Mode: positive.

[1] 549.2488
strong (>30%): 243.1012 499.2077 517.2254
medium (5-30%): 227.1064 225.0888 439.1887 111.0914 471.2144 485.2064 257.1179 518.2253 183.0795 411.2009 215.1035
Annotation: Precursor loses CH4O to 517.2254. By mass alone: 111.0914 C6H11N2+. Formula: undetermined. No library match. Eluted at 26.6 min.

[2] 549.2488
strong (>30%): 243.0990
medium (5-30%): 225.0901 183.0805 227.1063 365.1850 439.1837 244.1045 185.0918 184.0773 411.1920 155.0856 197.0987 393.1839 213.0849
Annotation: By mass alone: 155.0856 C12H11+. Formula: undetermined. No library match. Eluted at 26.6 min.

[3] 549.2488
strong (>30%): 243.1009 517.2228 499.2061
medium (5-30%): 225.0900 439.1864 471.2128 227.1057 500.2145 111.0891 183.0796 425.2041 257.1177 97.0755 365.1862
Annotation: Precursor loses CH4O to 517.2228. By mass alone: 97.0755 C5H9N2+. Formula: undetermined. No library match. Eluted at 26.7 min.

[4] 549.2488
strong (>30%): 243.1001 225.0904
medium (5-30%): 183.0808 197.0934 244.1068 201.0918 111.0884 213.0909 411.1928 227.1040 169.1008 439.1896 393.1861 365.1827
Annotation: By mass alone: 169.1008 C13H13+. Formula: undetermined. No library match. Eluted at 26.7 min.

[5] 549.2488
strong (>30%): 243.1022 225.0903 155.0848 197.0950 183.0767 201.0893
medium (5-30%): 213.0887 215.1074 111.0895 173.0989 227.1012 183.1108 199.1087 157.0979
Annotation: By mass alone: 155.0848 C12H11+. Formula: undetermined. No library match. Eluted at 26.7 min.

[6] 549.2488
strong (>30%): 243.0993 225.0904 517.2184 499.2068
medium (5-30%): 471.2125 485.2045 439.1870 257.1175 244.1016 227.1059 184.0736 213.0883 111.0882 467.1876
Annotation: Candidate ion formulas, none certain: C31H32F3N4O2+ (92% of fragment height). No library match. Eluted at 26.7 min.

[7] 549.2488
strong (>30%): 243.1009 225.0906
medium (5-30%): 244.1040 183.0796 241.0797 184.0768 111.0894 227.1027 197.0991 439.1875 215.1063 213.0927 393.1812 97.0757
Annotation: By mass alone: 97.0757 C5H9N2+. Formula: undetermined. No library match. Eluted at 26.7 min.

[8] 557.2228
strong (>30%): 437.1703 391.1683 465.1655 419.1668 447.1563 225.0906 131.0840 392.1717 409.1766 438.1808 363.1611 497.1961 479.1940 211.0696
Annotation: Formula: undetermined. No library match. Eluted at 26.7 min.

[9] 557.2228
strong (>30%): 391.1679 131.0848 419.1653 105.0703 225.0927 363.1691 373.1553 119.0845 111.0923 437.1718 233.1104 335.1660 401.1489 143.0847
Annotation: By mass alone: 143.0847 C11H11+, 131.0848 C10H11+, 119.0845 C9H11+, 111.0923 C6H11N2+, 105.0703 C8H9+. Formula: undetermined. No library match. Eluted at 26.7 min.

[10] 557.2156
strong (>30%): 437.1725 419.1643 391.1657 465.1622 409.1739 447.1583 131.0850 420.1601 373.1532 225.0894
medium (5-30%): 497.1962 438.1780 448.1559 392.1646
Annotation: Precursor loses C2H4O2 to 497.1962. By mass alone: 131.0850 C10H11+. Formula: undetermined. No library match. Eluted at 26.7 min.

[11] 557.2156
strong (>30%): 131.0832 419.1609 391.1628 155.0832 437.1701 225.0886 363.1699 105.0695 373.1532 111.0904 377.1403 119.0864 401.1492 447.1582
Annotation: By mass alone: 105.0695 C8H9+. Formula: undetermined. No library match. Eluted at 26.7 min.

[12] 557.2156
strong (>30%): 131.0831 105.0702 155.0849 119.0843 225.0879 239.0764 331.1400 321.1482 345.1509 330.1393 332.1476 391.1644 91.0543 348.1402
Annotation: By mass alone: 155.0849 C12H11+, 105.0702 C8H9+, 91.0543 C7H7+. Commonly read as 91.0543 (benzyl or tropylium), though other structures fit. Formula: undetermined. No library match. Eluted at 26.7 min.

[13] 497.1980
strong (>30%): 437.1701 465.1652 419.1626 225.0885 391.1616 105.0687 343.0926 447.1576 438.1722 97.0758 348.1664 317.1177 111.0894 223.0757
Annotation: By mass alone: 97.0758 C5H9N2+. Formula: undetermined. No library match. Eluted at 26.7 min.

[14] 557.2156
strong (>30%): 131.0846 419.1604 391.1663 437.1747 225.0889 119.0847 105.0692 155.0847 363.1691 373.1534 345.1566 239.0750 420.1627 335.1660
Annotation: By mass alone: 155.0847 C12H11+, 131.0846 C10H11+, 119.0847 C9H11+, 105.0692 C8H9+. Formula: undetermined. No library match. Eluted at 26.8 min.

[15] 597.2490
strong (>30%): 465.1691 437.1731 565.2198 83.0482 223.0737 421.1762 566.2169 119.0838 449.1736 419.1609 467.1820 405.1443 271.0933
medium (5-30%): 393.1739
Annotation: Precursor loses CH4O to 565.2198. Formula: undetermined. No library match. Eluted at 26.8 min.

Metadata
Organism or sample type: Sarcandra hainanensis
Acquired on: 6520B Q-TOF LC/MS
Material: plant extract
Title: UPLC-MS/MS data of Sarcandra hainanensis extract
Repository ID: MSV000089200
